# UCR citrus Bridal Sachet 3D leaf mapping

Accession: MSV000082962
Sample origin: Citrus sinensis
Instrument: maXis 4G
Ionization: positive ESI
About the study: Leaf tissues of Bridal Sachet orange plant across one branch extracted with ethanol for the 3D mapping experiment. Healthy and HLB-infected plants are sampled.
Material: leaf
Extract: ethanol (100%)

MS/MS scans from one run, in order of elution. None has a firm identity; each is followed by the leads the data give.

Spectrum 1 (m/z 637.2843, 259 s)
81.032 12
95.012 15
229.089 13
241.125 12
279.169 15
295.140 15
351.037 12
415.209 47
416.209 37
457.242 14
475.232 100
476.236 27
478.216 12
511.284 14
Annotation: Ion formula C32H45O13+; adduct and structure open. This scan alone may not settle the call.

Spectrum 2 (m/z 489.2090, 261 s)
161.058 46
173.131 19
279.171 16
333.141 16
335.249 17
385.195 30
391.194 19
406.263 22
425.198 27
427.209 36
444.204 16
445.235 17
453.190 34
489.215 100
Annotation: Neutral losses: 2 H2O to 453.190.

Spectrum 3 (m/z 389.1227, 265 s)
163.078 1
197.008 2 C8H5O6+
316.055 2 C16H12O7+•
341.066 6 C18H13O7+
349.180 1
356.079 1
359.078 21 C18H15O8+
360.081 3
371.231 1
374.101 7 C19H18O8+•
375.109 1 C19H19O8+
378.822 1
387.204 1
389.124 100 precursor
Annotation: C20H21O8+; most likely C20H20O8 as [M+H]+. No structure assigned. Likely class: Flavonoids. This scan alone may not settle the call.
Chance of each structure for C20H20O8 [M+H]+: 5-Demethylnobiletin, COc1ccc(-c2cc(=O)c3c(O)c(OC)c(OC)c(OC)c3o2)cc1OC, p=0.06; 4'-hydroxy-3',5,6,7,8-pentamethoxyflavone, COc1cc(-c2cc(=O)c3c(OC)c(OC)c(OC)c(OC)c3o2)ccc1O, p=0.04; COc1cc2oc(-c3ccc(OC)c(OC)c3O)c(OC)c(=O)c2cc1OC, p=0.03; UNII-8YB4C23QVN, COc1ccc(-c2cc(=O)c3c(OC)c(OC)c(O)c(OC)c3o2)cc1OC, p=0.03; not listed, p=0.84

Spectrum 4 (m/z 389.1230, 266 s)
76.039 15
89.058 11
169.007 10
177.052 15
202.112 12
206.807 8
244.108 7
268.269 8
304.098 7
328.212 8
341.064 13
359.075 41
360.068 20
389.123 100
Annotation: Tentative composition C20H21O8+. This scan alone may not settle the call.

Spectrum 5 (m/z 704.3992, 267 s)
86.095 8
120.079 13
185.092 7 C8H13N2O3+
205.098 12 C11H13N2O2+
221.128 25 C12H17N2O2+
249.126 9 C18H17O+
306.145 24
318.183 10
407.191 8 C19H27N4O6+
591.318 11 C33H43N4O6+
676.406 7 C33H54N7O8+
686.389 32 C34H52N7O8+
687.389 20
704.400 100 precursor
Annotation: C34H54N7O9+; most likely C34H53N7O9 as [M+H]+. No structure assigned. Likely class: Carboxylic acids and derivatives.

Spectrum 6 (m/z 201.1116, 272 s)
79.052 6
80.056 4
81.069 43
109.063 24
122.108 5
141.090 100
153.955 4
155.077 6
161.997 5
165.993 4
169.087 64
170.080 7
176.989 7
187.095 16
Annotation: Ion formula C10H17O4+; adduct and structure open. This scan alone may not settle the call.

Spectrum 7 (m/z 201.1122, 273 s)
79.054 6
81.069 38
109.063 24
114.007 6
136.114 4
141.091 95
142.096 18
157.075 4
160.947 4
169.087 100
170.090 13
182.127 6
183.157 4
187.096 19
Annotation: Ion formula C10H17O4+; adduct and structure open. This scan alone may not settle the call.

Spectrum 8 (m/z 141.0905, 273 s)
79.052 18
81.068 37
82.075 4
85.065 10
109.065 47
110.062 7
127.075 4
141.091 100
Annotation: Ion formula C8H13O2+; adduct and structure open. This scan alone may not settle the call.

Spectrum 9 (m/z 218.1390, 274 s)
109.066 21
109.103 8
141.063 9
141.091 100 C8H13O2+
143.094 10
143.117 11
169.086 75 C9H13O3+
169.915 11
170.091 7
170.157 6
187.096 14 C9H15O4+
188.101 12
201.114 81
Annotation: Tentative composition C10H20NO4+. This ion alone may not settle the call.

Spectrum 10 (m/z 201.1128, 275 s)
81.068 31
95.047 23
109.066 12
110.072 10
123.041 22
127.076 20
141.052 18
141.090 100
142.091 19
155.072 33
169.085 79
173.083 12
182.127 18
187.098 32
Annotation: Ion formula C10H17O4+; adduct and structure open. This scan alone may not settle the call.

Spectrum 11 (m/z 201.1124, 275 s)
81.070 7 C6H9+
95.050 15 C6H7O+
109.063 9
123.044 30 C7H7O2+
127.072 18
141.091 47 C8H13O2+
155.070 100 C8H11O3+
157.087 7
169.086 85 C9H13O3+
170.089 12
173.079 16 C8H13O4+
181.123 8
187.096 18 C9H15O4+
201.111 17 precursor
Annotation: C10H17O4+; most likely C10H16O4 as [M+H]+. No structure assigned.

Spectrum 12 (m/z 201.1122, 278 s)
109.065 18 C7H9O+
123.043 36 C7H7O2+
127.074 23
141.055 10 C7H9O3+
141.091 51 C8H13O2+
155.070 100 C8H11O3+
156.077 9
169.086 80 C9H13O3+
173.080 15 C8H13O4+
181.126 7
187.100 13
189.048 9
194.066 12
201.109 8
Annotation: C10H17O4+; most likely C10H16O4 as [M+H]+. No structure assigned.

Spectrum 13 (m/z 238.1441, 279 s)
109.075 2
148.077 4
149.133 1 C11H17+
169.085 2 C9H13O3+
176.155 2
178.122 29 C11H16NO+
179.127 4
181.142 1
213.151 2
221.199 2
222.201 2
226.942 1
230.117 2
238.143 100 precursor
Annotation: Tentative composition C13H20NO3+.

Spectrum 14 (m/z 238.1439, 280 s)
95.081 1
122.103 2
136.106 2
137.096 1 C9H13O+
144.041 1
148.073 2
149.031 1
178.122 35 C11H16NO+
179.126 6
196.073 1
202.116 1
211.031 2
219.012 2
238.144 100 precursor
Annotation: C13H20NO3+; most likely C13H19NO3 as [M+H]+. No structure assigned. This scan alone may not settle the call.

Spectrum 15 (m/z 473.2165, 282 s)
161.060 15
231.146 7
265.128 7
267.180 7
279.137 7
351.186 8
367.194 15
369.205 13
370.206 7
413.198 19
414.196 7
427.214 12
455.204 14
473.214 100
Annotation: Tentative composition C26H33O8+.

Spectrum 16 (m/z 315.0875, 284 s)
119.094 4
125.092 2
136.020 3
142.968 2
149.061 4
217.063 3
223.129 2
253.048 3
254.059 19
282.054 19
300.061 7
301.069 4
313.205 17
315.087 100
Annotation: Ion formula C17H15O6+; adduct and structure open. This scan alone may not settle the call.

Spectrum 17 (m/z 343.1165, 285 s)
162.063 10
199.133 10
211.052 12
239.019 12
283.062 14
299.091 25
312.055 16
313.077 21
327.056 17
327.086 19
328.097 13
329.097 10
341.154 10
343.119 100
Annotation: C19H19O6+; most likely C19H18O6 as [M+H]+. No structure assigned.

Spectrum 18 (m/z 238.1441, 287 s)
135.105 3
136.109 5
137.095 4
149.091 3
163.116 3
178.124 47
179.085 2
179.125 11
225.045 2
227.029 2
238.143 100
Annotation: Ion formula C13H20NO3+; adduct and structure open. This scan alone may not settle the call.

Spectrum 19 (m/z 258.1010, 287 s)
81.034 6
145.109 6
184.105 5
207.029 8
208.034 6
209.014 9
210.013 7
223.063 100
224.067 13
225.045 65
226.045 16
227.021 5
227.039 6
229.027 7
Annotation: Reads as siloxane background ion.

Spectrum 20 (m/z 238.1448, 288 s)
83.046 1
87.081 1
150.127 1 C10H16N+
158.026 1
178.097 1
178.123 26 C11H16NO+
179.128 3
193.096 1
195.033 1
223.064 4
225.044 12
227.034 2
232.034 2
238.144 100 precursor
Annotation: C13H20NO3+; most likely C13H19NO3 as [M+H]+. No structure assigned. This scan alone may not settle the call.

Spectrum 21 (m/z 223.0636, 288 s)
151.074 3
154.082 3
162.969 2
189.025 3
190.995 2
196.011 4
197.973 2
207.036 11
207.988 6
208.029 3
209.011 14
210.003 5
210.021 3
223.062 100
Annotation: Reads as siloxane background ion. This scan alone may not settle the call.

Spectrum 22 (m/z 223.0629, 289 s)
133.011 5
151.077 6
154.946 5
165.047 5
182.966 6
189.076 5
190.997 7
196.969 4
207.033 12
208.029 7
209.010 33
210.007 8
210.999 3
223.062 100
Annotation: Reads as siloxane background ion. This scan alone may not settle the call.

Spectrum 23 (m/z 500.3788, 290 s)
87.006 10 C3H3O3+
117.090 36 C6H13O2+
175.037 13
175.133 50 C9H19O3+
192.896 12
233.180 16
234.166 10
308.020 9
339.229 12
400.766 12
475.093 10
483.352 100 C24H51O9+
484.361 16
500.381 47 precursor
Annotation: Tentatively PPG (8), CC(O)COC(C)COC(C)COC(C)COC(C)COC(C)COC(C)COC(C)CO or a related isomer (C24H50O9, [M+NH4]+).
Chance of each structure for C24H50O9 [M+NH4]+: PPG (8), CC(O)COC(C)COC(C)COC(C)COC(C)COC(C)COC(C)COC(C)CO, p=0.43; not listed, p=0.57

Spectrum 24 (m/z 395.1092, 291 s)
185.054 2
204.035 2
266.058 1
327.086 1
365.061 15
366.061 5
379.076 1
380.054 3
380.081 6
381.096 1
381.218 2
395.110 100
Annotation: Ion formula C20H20NaO7+; adduct and structure open. This scan alone may not settle the call.

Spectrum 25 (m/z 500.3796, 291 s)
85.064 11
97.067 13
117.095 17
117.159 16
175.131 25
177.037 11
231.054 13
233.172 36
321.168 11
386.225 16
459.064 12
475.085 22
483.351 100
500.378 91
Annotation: Ion formula C24H54NO9+; adduct and structure open. This scan alone may not settle the call.

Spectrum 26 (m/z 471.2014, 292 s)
95.012 8 C5H3O2+
161.060 59 C10H9O2+
169.101 7 C13H13+
201.089 7
205.046 11
213.091 6 C14H13O2+
215.103 9
321.189 7
367.190 9 C23H27O4+
391.189 10 C25H27O4+
425.194 41 C25H29O6+
426.201 13 C25H30O6+•
427.206 16
471.202 100 precursor
Annotation: [M+H]+ of C26H30O8; probably Limonin, CC1(C)OC2CC(=O)OCC23C1CC(=O)C1(C)C3CCC2(C)C(c3ccoc3)OC(=O)C3OC321 or a near isomer.
Chance of each structure for C26H30O8 [M+H]+: Limonin, CC1(C)OC2CC(=O)OCC23C1CC(=O)C1(C)C3CCC2(C)C(c3ccoc3)OC(=O)C3OC321, p=0.34; CC1(O)CC2CC(=O)OCC23C1CC(=O)C1(C)C3CCC2(C)C(c3ccoc3)OC(=O)C3OC321, p=0.08; CC1(C)OC2CC(=O)OCC23C1CC(=O)C1(C)C3CCC2(C)C(c3ccco3)OC(=O)C3OC321, p=0.06; CC1(C)OC2CCC(=O)OC23C1CC(=O)C1(C)C3CCC2(C)C(c3ccoc3)OC(=O)C3OC321, p=0.04; CC1(C)OC2CC(=O)OCC23C1C(=O)CC1(C)C3CCC2(C)C(c3ccoc3)OC(=O)C3OC321, p=0.04; not listed, p=0.44

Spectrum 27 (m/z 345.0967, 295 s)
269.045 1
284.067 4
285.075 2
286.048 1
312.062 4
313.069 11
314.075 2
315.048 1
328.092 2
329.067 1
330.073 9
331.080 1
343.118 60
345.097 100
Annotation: Ion formula C18H17O7+; adduct and structure open.

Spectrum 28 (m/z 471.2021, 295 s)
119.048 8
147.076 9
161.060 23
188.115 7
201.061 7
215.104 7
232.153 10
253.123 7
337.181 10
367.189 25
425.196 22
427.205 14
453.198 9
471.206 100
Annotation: Ranked ion formulas (unconfirmed): C27H27N4O4+ 0.23. Neutral losses: CH2O2 to 425.196. Low-mass fragments fit 147.076 C5H11N2O3+.

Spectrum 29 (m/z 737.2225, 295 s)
116.067 5
175.119 5
195.026 5 C7H8NaO5+
308.081 4
335.053 7
365.061 14
365.100 81
366.100 10
367.080 5
395.028 5
395.109 100
396.111 24
397.125 8
413.158 6
Annotation: Tentative composition C32H42NaO18+. This scan alone may not settle the call.
